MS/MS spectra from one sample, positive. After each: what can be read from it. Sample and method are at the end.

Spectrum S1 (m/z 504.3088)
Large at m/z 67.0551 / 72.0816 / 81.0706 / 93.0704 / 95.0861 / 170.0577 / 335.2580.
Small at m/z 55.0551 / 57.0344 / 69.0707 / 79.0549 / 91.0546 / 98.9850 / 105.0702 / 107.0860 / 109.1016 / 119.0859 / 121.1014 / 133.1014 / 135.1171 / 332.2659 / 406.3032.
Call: Tentatively CCC=CCC=CCC=CCCCCCCCC(=O)OCC(O)COP(=O)(O)OCCN(C)C or a related isomer (C25H46NO7P, [M+H]+). Energy setting: 27.5.
Chance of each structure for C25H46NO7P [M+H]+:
CCC=CCC=CCC=CCCCCCCCC(=O)OCC(O)COP(=O)(O)OCCN(C)C: 32%
CCC=CCC=CCC=CCCCCCCCC(=O)OC(CO)COP(=O)(O)OCCN(C)C (in silico): 4%
other: 64%
Assigned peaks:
55.0551 C4H7+
57.0344 C3H5O+
67.0551 C5H7+
69.0707 C5H9+
72.0816 C4H10N+
79.0549 C6H7+
81.0706 C6H9+
91.0546 C7H7+
93.0704 C7H9+
95.0861 C7H11+
98.9850 H4O4P+
105.0702 C8H9+
107.0860 C8H11+
109.1016 C8H13+
119.0859 C9H11+
121.1014 C9H13+
135.1171 C10H15+
170.0577 C4H13NO4P+
335.2580 C21H35O3+ loss of C4H12NO4P

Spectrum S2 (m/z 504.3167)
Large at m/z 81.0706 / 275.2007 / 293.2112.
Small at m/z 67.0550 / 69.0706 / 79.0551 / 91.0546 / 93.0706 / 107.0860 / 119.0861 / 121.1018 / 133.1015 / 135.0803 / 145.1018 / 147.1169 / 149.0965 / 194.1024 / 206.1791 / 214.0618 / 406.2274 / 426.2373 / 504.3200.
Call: By mass alone: 149.0965 C10H13O+, 147.1169 C11H15+, 145.1018 C11H13+, 135.0803 C9H11O+, 133.1015 C10H13+, 121.1018 C9H13+, 119.0861 C9H11+, 107.0860 C8H11+, 91.0546 C7H7+. Energy setting: 27.5.

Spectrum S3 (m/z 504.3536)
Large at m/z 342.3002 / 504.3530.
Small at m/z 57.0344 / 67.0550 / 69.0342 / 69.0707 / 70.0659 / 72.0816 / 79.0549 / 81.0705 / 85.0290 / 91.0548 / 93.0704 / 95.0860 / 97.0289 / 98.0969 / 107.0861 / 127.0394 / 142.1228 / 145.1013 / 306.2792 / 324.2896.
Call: Tentative formulas, best first: C26H50NO8+ 0.88. If right, neutral C26H49NO8, [M+H]+. Under C26H50NO8+: peaks explained: 342.3002 C20H40NO3+, 324.2896 C20H38NO2+, 306.2792 C20H36NO+, 145.1013 C11H13+, 142.1228 C8H16NO+, 127.0394 C6H7O3+, 107.0861 C8H11+, 98.0969 C6H12N+, 97.0289 C5H5O2+, 95.0860 C7H11+, 93.0704 C7H9+, 91.0548 C7H7+, 85.0290 C4H5O2+, 81.0705 C6H9+, 79.0549 C6H7+, 72.0816 C4H10N+, 70.0659 C4H8N+, 69.0707 C5H9+, 69.0342 C4H5O+, 67.0550 C5H7+, 57.0344 C3H5O+. Precursor loses C6H10O5 to 342.3002, C6H12O6 to 324.2896. Energy setting: 27.5.

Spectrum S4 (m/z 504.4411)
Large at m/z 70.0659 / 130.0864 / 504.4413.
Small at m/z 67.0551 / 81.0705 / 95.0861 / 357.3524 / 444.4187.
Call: Best ion formula, uncertain: C32H58NO3+. Energy setting: 27.5.
Chance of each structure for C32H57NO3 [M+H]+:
CCCCCCCCCCCCCCCCC=CCCC=CCCCC(=O)N1CCCC1C(=O)OC (in silico): 10%
other: 90%
Assigned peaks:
70.0659 C4H8N+
130.0864 C6H12NO2+
504.4413 C32H58NO3+ precursor

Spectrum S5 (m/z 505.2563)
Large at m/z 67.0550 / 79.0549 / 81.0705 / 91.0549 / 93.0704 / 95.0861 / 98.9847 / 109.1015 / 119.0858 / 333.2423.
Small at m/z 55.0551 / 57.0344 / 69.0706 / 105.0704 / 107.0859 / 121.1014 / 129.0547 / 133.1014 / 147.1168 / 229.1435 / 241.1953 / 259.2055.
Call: Likely the lipid LPG 18:4 (C24H41O9P, [M+H]+). Energy setting: 27.5.
Assigned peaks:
55.0551 C4H7+
57.0344 C3H5O+
67.0550 C5H7+
69.0706 C5H9+
79.0549 C6H7+
81.0705 C6H9+
91.0549 C7H7+
93.0704 C7H9+
95.0861 C7H11+
98.9847 H4O4P+
105.0704 C8H9+
107.0859 C8H11+
109.1015 C8H13+
119.0858 C9H11+
121.1014 C9H13+
129.0547 C6H9O3+
133.1014 C10H13+
147.1168 C11H15+
229.1435 C12H21O4+
241.1953 C18H25+
259.2055 C18H27O+
333.2423 C21H33O3+ loss of C3H9O6P

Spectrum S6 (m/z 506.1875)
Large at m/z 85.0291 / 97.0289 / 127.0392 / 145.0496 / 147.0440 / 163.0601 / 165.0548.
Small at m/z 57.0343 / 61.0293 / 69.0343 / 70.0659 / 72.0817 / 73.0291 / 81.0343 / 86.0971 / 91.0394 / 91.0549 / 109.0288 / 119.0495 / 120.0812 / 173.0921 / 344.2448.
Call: Tentative formulas, best first: C21H32NO13+ 0.80. Under C21H32NO13+: fragments: 165.0548 C9H9O3+, 163.0601 C6H11O5+, 147.0440 C9H7O2+, 145.0496 C6H9O4+, 127.0392 C6H7O3+, 119.0495 C8H7O+, 109.0288 C6H5O2+, 97.0289 C5H5O2+, 91.0549 C7H7+, 91.0394 C3H7O3+, 85.0291 C4H5O2+, 81.0343 C5H5O+, 73.0291 C3H5O2+, 69.0343 C4H5O+, 61.0293 C2H5O2+, 57.0343 C3H5O+. Energy setting: 27.5.

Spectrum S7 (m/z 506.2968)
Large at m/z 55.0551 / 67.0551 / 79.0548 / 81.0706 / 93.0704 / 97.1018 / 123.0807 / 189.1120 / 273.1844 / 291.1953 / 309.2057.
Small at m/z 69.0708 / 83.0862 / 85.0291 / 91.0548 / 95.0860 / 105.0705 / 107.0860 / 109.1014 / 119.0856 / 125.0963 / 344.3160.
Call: By mass alone: 125.0963 C8H13O+, 123.0807 C8H11O+, 119.0856 C9H11+, 109.1014 C8H13+, 107.0860 C8H11+, 105.0705 C8H9+, 97.1018 C7H13+, 95.0860 C7H11+, 93.0704 C7H9+, 91.0548 C7H7+, 85.0291 C4H5O2+, 79.0548 C6H7+. Energy setting: 27.5.

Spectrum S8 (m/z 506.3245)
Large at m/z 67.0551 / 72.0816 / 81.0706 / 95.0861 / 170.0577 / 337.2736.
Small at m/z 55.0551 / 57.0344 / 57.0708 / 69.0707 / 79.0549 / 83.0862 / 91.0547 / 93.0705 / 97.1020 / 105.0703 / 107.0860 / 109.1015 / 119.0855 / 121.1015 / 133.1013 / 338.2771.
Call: Tentatively CCCCCC=CCC=CCCCCCCCC(=O)OC(CO)COP(=O)(O)OCCN(C)C or a related isomer (C25H48NO7P, [M+H]+). Likely class: Glycerophospholipids. Energy setting: 27.5.
Chance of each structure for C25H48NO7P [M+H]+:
CCCCCC=CCC=CCCCCCCCC(=O)OC(CO)COP(=O)(O)OCCN(C)C: 24%
CCCCCC=CCC=CCCCCCCCC(=O)OCC(O)COP(=O)(O)OCCN(C)C (in silico): 7%
other: 69%
Assigned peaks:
55.0551 C4H7+
57.0344 C3H5O+
67.0551 C5H7+
69.0707 C5H9+
72.0816 C4H10N+
79.0549 C6H7+
81.0706 C6H9+
83.0862 C6H11+
91.0547 C7H7+
93.0705 C7H9+
95.0861 C7H11+
105.0703 C8H9+
107.0860 C8H11+
109.1015 C8H13+
133.1013 C10H13+
170.0577 C4H13NO4P+
337.2736 C21H37O3+ loss of C4H12NO4P

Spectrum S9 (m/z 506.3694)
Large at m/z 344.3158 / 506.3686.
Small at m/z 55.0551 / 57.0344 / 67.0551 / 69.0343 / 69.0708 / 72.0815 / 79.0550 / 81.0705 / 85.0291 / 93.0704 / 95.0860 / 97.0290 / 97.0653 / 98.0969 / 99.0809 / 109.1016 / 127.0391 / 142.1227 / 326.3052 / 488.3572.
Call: C26H52NO8+; most likely C26H51NO8 as [M+H]+. No structure assigned. Energy setting: 27.5.
Assigned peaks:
55.0551 C4H7+
57.0344 C3H5O+
67.0551 C5H7+
69.0343 C4H5O+
69.0708 C5H9+
72.0815 C4H10N+
79.0550 C6H7+
81.0705 C6H9+
85.0291 C4H5O2+
93.0704 C7H9+
95.0860 C7H11+
97.0290 C5H5O2+
97.0653 C6H9O+
98.0969 C6H12N+
99.0809 C6H11O+
109.1016 C8H13+
127.0391 C6H7O3+
142.1227 C8H16NO+
326.3052 C20H40NO2+ loss of C6H12O6
344.3158 C20H42NO3+ loss of C6H10O5
488.3572 C26H50NO7+ loss of H2O
506.3686 C26H52NO8+ precursor

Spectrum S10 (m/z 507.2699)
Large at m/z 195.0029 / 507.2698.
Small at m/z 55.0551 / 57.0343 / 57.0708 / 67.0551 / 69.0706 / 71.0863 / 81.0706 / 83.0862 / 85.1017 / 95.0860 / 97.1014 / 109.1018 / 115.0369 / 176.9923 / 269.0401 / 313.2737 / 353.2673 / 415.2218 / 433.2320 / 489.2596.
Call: Likely the lipid LPG 16:0 (C22H45O9P, [M+Na]+). Energy setting: 27.5.
Assigned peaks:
57.0343 C3H5O+
57.0708 C4H9+
67.0551 C5H7+
69.0706 C5H9+
71.0863 C5H11+
81.0706 C6H9+
83.0862 C6H11+
85.1017 C6H13+
95.0860 C7H11+
109.1018 C8H13+
176.9923 C3H7NaO5P+
195.0029 C3H9NaO6P+
269.0401 C6H15NaO8P+
313.2737 C19H37O3+ loss of C3H8NaO6P
353.2673 C19H38NaO4+ loss of C3H7O5P
415.2218 C19H37NaO6P+ loss of C3H8O3
489.2596 C22H43NaO8P+ loss of H2O
507.2698 C22H45NaO9P+ precursor

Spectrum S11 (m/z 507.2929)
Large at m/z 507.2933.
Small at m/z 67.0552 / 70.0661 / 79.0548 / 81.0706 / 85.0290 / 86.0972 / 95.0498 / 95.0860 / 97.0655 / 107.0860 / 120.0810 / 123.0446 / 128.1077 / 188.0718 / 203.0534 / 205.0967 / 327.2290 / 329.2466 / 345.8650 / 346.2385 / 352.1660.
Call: Precursor loses C6H12O6 to 327.2290. By mass alone: 128.1077 C7H14NO+, 123.0446 C7H7O2+, 120.0810 C8H10N+, 107.0860 C8H11+, 95.0860 C7H11+, 85.0290 C4H5O2+, 79.0548 C6H7+. Energy setting: 27.5.

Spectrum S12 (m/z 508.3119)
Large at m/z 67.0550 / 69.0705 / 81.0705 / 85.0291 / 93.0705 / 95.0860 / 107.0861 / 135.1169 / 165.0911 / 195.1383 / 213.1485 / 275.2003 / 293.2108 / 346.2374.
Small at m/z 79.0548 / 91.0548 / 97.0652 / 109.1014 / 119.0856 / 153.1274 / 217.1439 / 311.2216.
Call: Ion formula C24H46NO10+; adduct and structure open. Energy setting: 27.5.
Assigned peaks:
67.0550 C5H7+
69.0705 C5H9+
79.0548 C6H7+
81.0705 C6H9+
85.0291 C4H5O2+
91.0548 C7H7+
93.0705 C7H9+
95.0860 C7H11+
97.0652 C6H9O+
107.0861 C8H11+
109.1014 C8H13+
119.0856 C9H11+
135.1169 C10H15+
153.1274 C10H17O+
165.0911 C10H13O2+
195.1383 C12H19O2+
213.1485 C12H21O3+
217.1439 C11H21O4+
275.2003 C18H27O2+
311.2216 C18H31O4+ loss of C6H15NO6
346.2374 C21H32NO3+ loss of C3H14O7

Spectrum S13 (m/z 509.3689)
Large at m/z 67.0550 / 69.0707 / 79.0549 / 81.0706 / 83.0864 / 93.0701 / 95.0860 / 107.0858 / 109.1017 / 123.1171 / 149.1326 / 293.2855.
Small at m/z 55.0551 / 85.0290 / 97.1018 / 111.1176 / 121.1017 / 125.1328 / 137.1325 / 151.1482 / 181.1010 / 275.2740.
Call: By mass alone: 151.1482 C11H19+, 149.1326 C11H17+, 137.1325 C10H17+, 125.1328 C9H17+, 123.1171 C9H15+, 121.1017 C9H13+, 109.1017 C8H13+, 107.0858 C8H11+, 97.1018 C7H13+, 95.0860 C7H11+, 93.0701 C7H9+, 85.0290 C4H5O2+. Energy setting: 27.5.

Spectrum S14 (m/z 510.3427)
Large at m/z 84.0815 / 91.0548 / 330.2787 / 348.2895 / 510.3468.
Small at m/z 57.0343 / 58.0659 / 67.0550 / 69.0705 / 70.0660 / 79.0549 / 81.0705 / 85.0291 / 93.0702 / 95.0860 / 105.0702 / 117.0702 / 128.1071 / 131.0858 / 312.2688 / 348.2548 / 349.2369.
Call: C28H48NO7+; most likely C28H47NO7 as [M+H]+. No structure assigned. Energy setting: 27.5.
Assigned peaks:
57.0343 C3H5O+
58.0659 C3H8N+
67.0550 C5H7+
69.0705 C5H9+
70.0660 C4H8N+
79.0549 C6H7+
81.0705 C6H9+
84.0815 C5H10N+
85.0291 C4H5O2+
91.0548 C7H7+
93.0702 C7H9+
95.0860 C7H11+
105.0702 C8H9+
117.0702 C9H9+
128.1071 C7H14NO+
131.0858 C10H11+
312.2688 C22H34N+ loss of C6H14O7
330.2787 C22H36NO+ loss of C6H12O6
348.2548 C21H34NO3+ loss of C7H14O4
348.2895 C22H38NO2+ loss of C6H10O5
349.2369 C21H33O4+ loss of C7H15NO3
510.3468 C28H48NO7+ precursor

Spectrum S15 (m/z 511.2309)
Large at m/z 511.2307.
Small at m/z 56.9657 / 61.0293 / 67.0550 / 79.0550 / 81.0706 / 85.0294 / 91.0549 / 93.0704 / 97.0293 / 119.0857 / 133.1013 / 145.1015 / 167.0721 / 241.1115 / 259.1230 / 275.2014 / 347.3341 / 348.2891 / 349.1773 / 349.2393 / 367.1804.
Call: Best ion formula, uncertain: C27H36NaO8+. Energy setting: 27.5.
Assigned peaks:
61.0293 C2H5O2+
67.0550 C5H7+
79.0550 C6H7+
81.0706 C6H9+
85.0294 C4H5O2+
91.0549 C7H7+
93.0704 C7H9+
97.0293 C5H5O2+
119.0857 C9H11+
133.1013 C10H13+
145.1015 C11H13+
275.2014 C18H27O2+
349.1773 C21H26NaO3+ loss of C6H10O5
511.2307 C27H36NaO8+ precursor

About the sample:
Species named by the depositors: Pinellia ternata
Instrument: Q Exactive
Study: Reference metabolome of Pinellia ternata, several tissues, redundant spectra removed
